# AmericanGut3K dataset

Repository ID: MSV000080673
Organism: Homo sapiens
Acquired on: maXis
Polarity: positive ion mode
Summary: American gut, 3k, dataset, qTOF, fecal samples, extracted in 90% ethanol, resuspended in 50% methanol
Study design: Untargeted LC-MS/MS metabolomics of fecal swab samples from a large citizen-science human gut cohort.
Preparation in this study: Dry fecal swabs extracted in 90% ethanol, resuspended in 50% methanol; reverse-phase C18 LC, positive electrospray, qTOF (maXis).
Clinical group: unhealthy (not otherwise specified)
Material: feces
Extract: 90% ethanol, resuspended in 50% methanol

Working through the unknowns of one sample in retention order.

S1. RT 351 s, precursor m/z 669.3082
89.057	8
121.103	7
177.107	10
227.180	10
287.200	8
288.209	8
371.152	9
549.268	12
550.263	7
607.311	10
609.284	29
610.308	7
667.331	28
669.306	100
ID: Best ion formula, uncertain: C31H50NaO14+.

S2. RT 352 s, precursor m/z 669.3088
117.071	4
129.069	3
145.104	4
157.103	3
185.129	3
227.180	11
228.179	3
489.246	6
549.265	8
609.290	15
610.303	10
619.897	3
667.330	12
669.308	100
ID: Best ion formula, uncertain: C31H50NaO14+. A better scan would help confirm this.

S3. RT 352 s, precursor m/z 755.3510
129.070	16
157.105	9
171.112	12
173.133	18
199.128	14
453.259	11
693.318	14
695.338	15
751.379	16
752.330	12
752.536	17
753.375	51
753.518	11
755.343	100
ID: By mass alone: 173.133 C13H17+, 129.070 C10H9+. No formula scored well. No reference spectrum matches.

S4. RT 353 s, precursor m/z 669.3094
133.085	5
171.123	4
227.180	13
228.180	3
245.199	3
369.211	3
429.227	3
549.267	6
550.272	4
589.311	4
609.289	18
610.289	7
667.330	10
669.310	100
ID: Best ion formula, uncertain: C31H50NaO14+. A better scan would help confirm this.

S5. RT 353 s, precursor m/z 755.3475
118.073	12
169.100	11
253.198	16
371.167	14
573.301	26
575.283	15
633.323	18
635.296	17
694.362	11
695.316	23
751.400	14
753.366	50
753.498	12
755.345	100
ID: Best ion formula, uncertain: C35H56NaO16+. This ion alone may not settle the call.

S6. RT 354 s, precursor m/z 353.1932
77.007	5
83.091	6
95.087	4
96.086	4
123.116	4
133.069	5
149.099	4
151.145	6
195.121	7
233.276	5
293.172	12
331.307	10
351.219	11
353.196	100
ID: Mass differences fit C2H4O2 to 293.172. By mass alone: 123.116 C9H15+. No formula scored well. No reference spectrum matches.

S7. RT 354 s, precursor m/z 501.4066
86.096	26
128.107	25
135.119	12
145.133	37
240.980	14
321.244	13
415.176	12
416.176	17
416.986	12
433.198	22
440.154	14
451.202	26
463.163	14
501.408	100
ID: By mass alone: 128.107 C7H14NO+, 86.096 C5H12N+. No formula scored well. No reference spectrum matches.

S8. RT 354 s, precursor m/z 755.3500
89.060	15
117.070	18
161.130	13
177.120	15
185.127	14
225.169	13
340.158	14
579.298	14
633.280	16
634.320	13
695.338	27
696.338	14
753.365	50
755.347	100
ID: By mass alone: 117.070 C9H9+, 89.060 C4H9O2+. No formula scored well. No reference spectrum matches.

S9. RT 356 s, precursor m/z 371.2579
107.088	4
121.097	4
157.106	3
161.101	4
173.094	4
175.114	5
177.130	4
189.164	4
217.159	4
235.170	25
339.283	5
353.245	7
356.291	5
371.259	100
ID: The ion is C24H35O3+.

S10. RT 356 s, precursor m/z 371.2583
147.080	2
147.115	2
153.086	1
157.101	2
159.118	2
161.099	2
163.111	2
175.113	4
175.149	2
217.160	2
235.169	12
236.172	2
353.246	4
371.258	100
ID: The ion is C24H35O3+. Class: Steroids and steroid derivatives. A better scan would help confirm this.
Peak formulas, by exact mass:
- 147.080: C10H11O+
- 157.101: C12H13+
- 163.111: C11H15O+
- 175.149: C13H19+ (loss of C11H16O3)
- 235.169: C15H23O2+ (loss of C9H12O)
- 353.246: C24H33O2+ (loss of H2O)
- 371.258: C24H35O3+ precursor

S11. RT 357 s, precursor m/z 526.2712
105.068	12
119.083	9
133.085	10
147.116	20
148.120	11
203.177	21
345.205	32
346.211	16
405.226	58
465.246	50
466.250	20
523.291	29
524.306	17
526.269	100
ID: By mass alone: 147.116 C11H15+. No formula scored well. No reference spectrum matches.

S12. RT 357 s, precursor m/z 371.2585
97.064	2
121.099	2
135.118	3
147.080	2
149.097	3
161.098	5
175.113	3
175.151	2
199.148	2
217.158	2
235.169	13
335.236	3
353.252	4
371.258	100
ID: [M+H]+ of C24H34O3, probably 3-oxochola-4,6-dien-24-oate, CC(CCC(=O)O)C1CCC2C3C=CC4=CC(=O)CCC4(C)C3CCC12C.
Possible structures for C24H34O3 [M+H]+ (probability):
- 3-oxochola-4,6-dien-24-oate, CC(CCC(=O)O)C1CCC2C3C=CC4=CC(=O)CCC4(C)C3CCC12C 0.83
- C=CCC1CC2=CC(=O)CCC2(C)C2CCC3(C)C(CC(=O)O)CCC3C12 0.03
- not listed 0.14
Peak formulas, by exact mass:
- 97.064: C6H9O+
- 147.080: C10H11O+
- 149.097: C10H13O+
- 199.148: C15H19+ (loss of C9H16O3)
- 217.158: C15H21O+ (loss of C9H14O2)
- 235.169: C15H23O2+ (loss of C9H12O)
- 335.236: C24H31O+ (loss of 2 H2O)
- 371.258: C24H35O3+ precursor

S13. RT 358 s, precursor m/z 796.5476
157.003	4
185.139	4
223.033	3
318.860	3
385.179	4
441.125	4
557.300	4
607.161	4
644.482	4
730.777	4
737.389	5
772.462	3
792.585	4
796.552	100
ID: Best ion formula, uncertain: C42H80NNaO9P+. This ion alone may not settle the call.

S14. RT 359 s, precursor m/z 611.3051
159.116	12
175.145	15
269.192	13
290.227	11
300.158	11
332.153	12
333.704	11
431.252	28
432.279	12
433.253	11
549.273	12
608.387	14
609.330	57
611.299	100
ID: Best ion formula, uncertain: C29H48NaO12+. A better scan would help confirm this.

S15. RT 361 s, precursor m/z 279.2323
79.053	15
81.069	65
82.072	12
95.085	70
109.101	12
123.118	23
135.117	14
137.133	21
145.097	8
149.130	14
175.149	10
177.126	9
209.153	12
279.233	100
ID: Probably FA 18:3, C18H30O2, as [M+H]+.
Peak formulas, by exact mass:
- 81.069: C6H9+ (loss of C12H22O2)
- 95.085: C7H11+ (loss of C11H20O2)
- 109.101: C8H13+ (loss of C10H18O2)
- 123.118: C9H15+ (loss of C9H16O2)
- 135.117: C10H15+ (loss of C8H16O2)
- 137.133: C10H17+ (loss of C8H14O2)
- 175.149: C13H19+ (loss of C5H12O2)
- 177.126: C12H17O+ (loss of C6H14O)
- 209.153: C13H21O2+ (loss of C5H10)
- 279.233: C18H31O2+ precursor
